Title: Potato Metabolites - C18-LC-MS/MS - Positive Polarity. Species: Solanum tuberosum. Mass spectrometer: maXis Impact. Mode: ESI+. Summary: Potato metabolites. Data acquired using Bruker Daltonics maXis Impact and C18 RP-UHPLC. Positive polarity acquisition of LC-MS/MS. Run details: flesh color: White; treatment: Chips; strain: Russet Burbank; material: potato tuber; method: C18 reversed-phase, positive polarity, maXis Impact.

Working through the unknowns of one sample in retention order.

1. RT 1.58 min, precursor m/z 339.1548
87.0430;79 C4H7O2+, 133.0750;109 C8H9N2+, 145.0770;149 C9H9N2+, 146.0766;75, 161.0709;141 C9H9N2O+, 162.0803;169, 175.0866;410 C10H11N2O+, 183.0942;77, 187.0847;88, 189.1016;127 C11H13N2O+, 191.0790;95, 205.0968;77 C11H13N2O2+, 217.0970;271 C12H13N2O2+, 235.1074;215 C12H15N2O3+, 253.1169;231 C12H17N2O4+ (C4H6O2 lost), 337.1409;152, 337.1744;89, 339.1555;999 C16H23N2O6+ (precursor)
Best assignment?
Likely formula C16H22N2O6 ([M+H]+, ion C16H23N2O6+). Confidence 0.87.

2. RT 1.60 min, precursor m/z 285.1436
109.0760;212 C6H9N2+, 135.0909;93, 139.1231;121 C8H15N2+, 163.0884;94, 175.0863;111 C10H11N2O+, 177.1017;97 C10H13N2O+, 189.0996;110, 193.1322;111 C11H17N2O+ (C2H4O4 lost), 194.1044;192 C10H14N2O2+•, 195.1116;369 C10H15N2O2+ (C3H6O3 lost), 195.1483;286 C11H19N2O+ (C2H2O4 lost), 207.1129;202 C11H15N2O2+ (C2H6O3 lost), 207.1491;203 C12H19N2O+ (CH2O4 lost), 223.1087;98 C11H15N2O3+ (C2H6O2 lost), 237.1232;98 C12H17N2O3+ (CH4O2 lost), 237.1604;99, 267.1304;115, 285.1447;999 C13H21N2O5+ (precursor)
Best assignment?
Tentative composition C13H21N2O5+. Confidence 0.57.

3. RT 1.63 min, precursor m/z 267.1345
133.0759;176 C8H9N2+, 135.0920;149, 137.1071;851 C8H13N2+, 159.0913;139 C10H11N2+, 161.0695;188, 163.1197;120, 164.0692;221, 174.0794;106 C10H10N2O+•, 177.1032;122 C10H13N2O+ (C3H6O3 lost), 179.0802;161 C9H11N2O2+ (C4H8O2 lost), 189.1019;159 C11H13N2O+ (C2H6O3 lost), 192.0685;139, 207.1132;232 C11H15N2O2+ (C2H4O2 lost), 209.0950;98, 249.1230;177 C13H17N2O3+ (H2O lost), 265.1192;108, 265.1499;181, 267.1340;999 C13H19N2O4+ (precursor)
What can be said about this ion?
Tentative composition C13H19N2O4+. Another ion of the same compound would help confirm this. Confidence 0.86.

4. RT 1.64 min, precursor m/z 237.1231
121.0785;561, 122.0830;398 C7H10N2+•, 133.0755;588 C8H9N2+, 135.0911;524, 137.1059;469, 145.0764;999 C9H9N2+ (C3H8O3 lost), 146.0850;517 C9H10N2+•, 147.0913;515, 158.0851;393, 159.0913;869 C10H11N2+ (C2H6O3 lost), 161.1063;630 C10H13N2+ (C2H4O3 lost), 163.1212;462, 175.0844;444, 177.1012;444 C10H13N2O+ (C2H4O2 lost), 201.1034;391 C12H13N2O+ (2 H2O lost), 219.1135;484 C12H15N2O2+ (H2O lost), 235.1049;440, 237.1231;882 C12H17N2O3+ (precursor)
Identity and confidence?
Likely formula C12H16N2O3 ([M+H]+, ion C12H17N2O3+). Confidence 0.73.

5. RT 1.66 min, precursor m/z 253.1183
122.0588;299 C7H8NO+, 148.0374;290, 161.0710;561 C9H9N2O+ (C3H8O3 lost), 162.0805;489, 163.0866;427 C9H11N2O+ (C3H6O3 lost), 163.1221;443 C10H15N2+ (C2H2O4 lost), 165.1010;221 C9H13N2O+ (C3H4O3 lost), 175.0866;999 C10H11N2O+ (C2H6O3 lost), 176.0335;382 C9H6NO3+ (C3H11NO lost), 177.1041;260, 189.1020;186 C11H13N2O+ (CH2O2 + H2O lost), 193.0598;800 C9H9N2O3+ (C3H8O lost), 194.0647;309, 205.0950;179, 209.1241;189, 235.1103;304, 251.1035;200, 253.1188;616 C12H17N2O4+ (precursor)
Best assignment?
Tentative composition C12H17N2O4+. Another ion of the same compound would help confirm this. Confidence 0.77.

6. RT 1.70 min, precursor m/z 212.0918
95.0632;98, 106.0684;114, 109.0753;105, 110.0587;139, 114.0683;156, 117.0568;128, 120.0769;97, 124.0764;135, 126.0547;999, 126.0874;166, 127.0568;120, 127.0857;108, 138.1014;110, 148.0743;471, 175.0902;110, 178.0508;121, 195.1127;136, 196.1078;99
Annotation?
Likely formula C10H13NO4 ([M+H]+, ion C10H14NO4+).

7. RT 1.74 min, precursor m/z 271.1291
121.0763;189 C7H9N2+, 133.0761;208 C8H9N2+, 135.0900;158, 147.0921;239, 161.1076;211 C10H13N2+, 162.1132;288 C7H16NO3+, 163.0864;305 C9H11N2O+, 163.1225;322 C10H15N2+, 175.0864;223 C10H11N2O+ (C2H8O4 lost), 175.1221;233 C11H15N2+ (CH4O5 lost), 193.0981;158 C10H13N2O2+ (C2H6O3 lost), 207.1122;159 C11H15N2O2+ (CH2O2 + H2O lost), 217.1331;243, 235.1058;178 C12H15N2O3+ (2 H2O lost), 235.1430;286, 253.1547;999, 254.1575;250, 269.1832;173
Best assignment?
Likely formula C12H18N2O5 ([M+H]+, ion C12H19N2O5+). Confidence 0.78.
Structure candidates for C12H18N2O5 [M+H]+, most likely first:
OCC(O)C=Cc1cnc(CC(O)C(O)CO)cn1 (13%)
none of these (87%)

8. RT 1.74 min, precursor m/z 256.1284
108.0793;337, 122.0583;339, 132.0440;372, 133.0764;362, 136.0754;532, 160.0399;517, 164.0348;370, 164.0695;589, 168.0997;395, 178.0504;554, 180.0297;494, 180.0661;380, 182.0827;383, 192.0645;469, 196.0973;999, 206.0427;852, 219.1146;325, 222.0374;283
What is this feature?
Unassigned.
